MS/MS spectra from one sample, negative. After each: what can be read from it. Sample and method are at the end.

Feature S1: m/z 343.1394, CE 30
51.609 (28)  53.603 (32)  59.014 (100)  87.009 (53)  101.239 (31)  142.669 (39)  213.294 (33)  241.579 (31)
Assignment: The ion is C16H23O8-. Much of the strong signal is not assigned to this ion. The spectrum may be mixed. RT 29.6 min.

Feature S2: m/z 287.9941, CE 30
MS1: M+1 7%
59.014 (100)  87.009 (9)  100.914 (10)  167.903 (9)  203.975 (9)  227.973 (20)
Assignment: Mass differences fit C2H4O2 to 227.973. Tentative formulas, best first: C8H8N3O5P2- (65% of fragment height). RT 29.6 min.

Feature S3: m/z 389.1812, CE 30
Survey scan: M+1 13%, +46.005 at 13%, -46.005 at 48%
59.014 (100) [C2H3O2-]  66.209 (18)  87.009 (18) [C3H3O3-]  121.687 (20)  137.847 (17)
Assignment: The ion is C18H29O9-. (p = 0.90). RT 29.6 min.

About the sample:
Source: Caenorhabditis elegans
Mass spectrometer: Thermo Orbitrap ID-X Tribrid
Preparation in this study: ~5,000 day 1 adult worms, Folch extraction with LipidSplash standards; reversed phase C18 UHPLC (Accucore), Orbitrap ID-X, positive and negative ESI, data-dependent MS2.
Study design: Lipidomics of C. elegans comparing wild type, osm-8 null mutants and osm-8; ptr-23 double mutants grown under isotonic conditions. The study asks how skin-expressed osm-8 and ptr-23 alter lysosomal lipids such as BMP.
Time: day 1 adult
Method: negative mode lipidomics, C18
Material: whole worms (day 1 adults)
Medium: NGM plates with OP50, 51 mM NaCl
Genotype: wild type
Study: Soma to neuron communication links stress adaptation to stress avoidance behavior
